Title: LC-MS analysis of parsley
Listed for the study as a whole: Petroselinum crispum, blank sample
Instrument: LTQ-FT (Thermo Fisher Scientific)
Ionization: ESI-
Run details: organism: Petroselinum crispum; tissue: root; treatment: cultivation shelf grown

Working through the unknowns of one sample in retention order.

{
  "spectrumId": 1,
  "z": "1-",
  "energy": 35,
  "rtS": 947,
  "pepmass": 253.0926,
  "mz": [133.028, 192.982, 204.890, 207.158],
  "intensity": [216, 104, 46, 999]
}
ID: Best ion formula, uncertain: C9H17O8-. Some main peaks are unassigned, so the spectrum may be mixed.

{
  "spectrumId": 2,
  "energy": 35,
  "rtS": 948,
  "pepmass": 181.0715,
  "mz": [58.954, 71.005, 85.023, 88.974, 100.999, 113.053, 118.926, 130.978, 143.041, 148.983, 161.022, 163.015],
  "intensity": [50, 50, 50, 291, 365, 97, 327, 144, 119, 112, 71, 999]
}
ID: Best ion formula, uncertain: C6H13O6-. This scan alone may not settle the call. Some main peaks are unassigned, so the spectrum may be mixed.

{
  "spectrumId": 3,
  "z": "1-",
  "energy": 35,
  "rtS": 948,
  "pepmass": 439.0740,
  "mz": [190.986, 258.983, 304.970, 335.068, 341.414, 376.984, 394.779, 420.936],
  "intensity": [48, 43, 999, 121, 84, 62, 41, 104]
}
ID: Likely inorganic or metal-containing ion. Confidence 0.65.

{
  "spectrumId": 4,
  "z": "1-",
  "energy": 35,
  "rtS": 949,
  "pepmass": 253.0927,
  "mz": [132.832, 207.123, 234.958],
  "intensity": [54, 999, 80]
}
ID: Best ion formula, uncertain: C9H17O8-. Some main peaks are unassigned, so the spectrum may be mixed.

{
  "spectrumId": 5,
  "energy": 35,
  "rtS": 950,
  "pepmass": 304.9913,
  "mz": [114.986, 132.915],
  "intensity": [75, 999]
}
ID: Likely inorganic or metal-containing ion. Confidence 0.65.

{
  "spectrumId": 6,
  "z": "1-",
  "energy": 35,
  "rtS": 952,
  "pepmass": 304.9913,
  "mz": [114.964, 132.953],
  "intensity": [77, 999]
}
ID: Likely inorganic or metal-containing ion. Confidence 0.65.

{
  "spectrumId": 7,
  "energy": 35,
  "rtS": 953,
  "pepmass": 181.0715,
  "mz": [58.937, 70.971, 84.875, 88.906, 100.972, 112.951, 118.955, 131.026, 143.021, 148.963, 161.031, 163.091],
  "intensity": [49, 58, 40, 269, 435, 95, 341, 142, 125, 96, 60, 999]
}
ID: Best ion formula, uncertain: C6H13O6-. This scan alone may not settle the call. Some main peaks are unassigned, so the spectrum may be mixed. The spectrum may be mixed.

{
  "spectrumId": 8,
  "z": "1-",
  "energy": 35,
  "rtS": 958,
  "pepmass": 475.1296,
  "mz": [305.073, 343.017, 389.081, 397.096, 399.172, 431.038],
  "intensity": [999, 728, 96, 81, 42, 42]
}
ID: Formula candidates: C24H22F3N2O3S- (60% of fragment height).

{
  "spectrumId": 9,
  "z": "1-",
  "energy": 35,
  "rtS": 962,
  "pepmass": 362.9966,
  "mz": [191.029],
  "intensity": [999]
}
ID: Formula candidates: C11H11N2O8S2- (79% of fragment height).

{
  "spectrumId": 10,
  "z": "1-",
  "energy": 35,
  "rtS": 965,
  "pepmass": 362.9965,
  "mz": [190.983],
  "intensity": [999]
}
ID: Formula candidates: C11H11N2O8S2- (73% of fragment height).

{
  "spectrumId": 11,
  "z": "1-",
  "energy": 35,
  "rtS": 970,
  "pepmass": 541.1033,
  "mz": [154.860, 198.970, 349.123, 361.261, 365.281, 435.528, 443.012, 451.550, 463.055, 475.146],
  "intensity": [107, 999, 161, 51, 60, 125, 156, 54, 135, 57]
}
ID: Best ion formula, uncertain: C27H20F3N2O5S-. This scan alone may not settle the call. Confidence 0.69.
Ranked candidates for C27H21F3N2O5S [M-H]-: elismetrep, O=C(O)c1ccc(S(=O)(=O)N(Cc2ccc(OC(F)(F)F)cc2)c2ncc3ccccc3c2C2CC2)cc1, p=31% | something else, p=69%
Assigned peaks: 463.055: C24H10F3N2O5- (loss of C3H10S)

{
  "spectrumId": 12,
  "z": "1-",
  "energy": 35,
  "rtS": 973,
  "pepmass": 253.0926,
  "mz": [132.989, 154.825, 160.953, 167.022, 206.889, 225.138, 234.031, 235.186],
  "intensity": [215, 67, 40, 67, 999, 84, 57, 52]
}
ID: Best ion formula, uncertain: C9H17O8-. This scan alone may not settle the call. Some main peaks are unassigned, so the spectrum may be mixed.

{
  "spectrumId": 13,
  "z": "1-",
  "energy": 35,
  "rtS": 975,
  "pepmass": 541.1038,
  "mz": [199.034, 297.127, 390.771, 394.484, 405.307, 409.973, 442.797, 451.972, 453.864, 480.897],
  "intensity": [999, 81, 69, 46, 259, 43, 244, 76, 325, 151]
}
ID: Best ion formula, uncertain: C27H20F3N2O5S-. Confidence 0.65.
Ranked candidates for C27H21F3N2O5S [M-H]-: elismetrep, O=C(O)c1ccc(S(=O)(=O)N(Cc2ccc(OC(F)(F)F)cc2)c2ncc3ccccc3c2C2CC2)cc1, p=41% | something else, p=59%

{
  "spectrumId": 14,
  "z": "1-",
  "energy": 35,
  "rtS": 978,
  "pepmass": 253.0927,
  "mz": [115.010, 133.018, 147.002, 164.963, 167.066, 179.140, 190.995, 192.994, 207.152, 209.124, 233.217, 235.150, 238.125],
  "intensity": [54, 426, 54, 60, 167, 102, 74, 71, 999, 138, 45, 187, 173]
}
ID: Best ion formula, uncertain: C9H17O8-. Some main peaks are unassigned, so the spectrum may be mixed.

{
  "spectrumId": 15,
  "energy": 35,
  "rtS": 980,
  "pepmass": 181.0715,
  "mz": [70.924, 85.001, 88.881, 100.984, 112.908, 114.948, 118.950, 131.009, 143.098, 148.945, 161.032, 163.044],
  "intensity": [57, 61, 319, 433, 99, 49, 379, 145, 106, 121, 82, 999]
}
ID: Best ion formula, uncertain: C6H13O6-. Some main peaks are unassigned, so the spectrum may be mixed.

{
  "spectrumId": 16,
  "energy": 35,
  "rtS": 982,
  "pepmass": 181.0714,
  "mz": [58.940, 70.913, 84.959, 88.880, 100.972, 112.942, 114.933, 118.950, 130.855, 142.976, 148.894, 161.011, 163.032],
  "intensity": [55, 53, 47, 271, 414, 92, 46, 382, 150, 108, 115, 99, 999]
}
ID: Best ion formula, uncertain: C6H13O6-. This scan alone may not settle the call. Some main peaks are unassigned, so the spectrum may be mixed. The spectrum may be mixed.

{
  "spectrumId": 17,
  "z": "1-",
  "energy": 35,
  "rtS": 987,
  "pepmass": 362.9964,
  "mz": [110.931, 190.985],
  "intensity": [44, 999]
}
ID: Likely inorganic or metal-containing ion. Confidence 0.65.

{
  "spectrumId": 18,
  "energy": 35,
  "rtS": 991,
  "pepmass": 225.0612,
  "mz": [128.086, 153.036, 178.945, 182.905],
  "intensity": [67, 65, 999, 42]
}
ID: Best ion formula, uncertain: C7H13O8-. This scan alone may not settle the call. Some main peaks are unassigned, so the spectrum may be mixed.

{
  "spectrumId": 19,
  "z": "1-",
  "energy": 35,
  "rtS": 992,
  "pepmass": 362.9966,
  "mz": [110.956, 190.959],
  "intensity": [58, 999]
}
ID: Likely inorganic or metal-containing ion. Confidence 0.65.
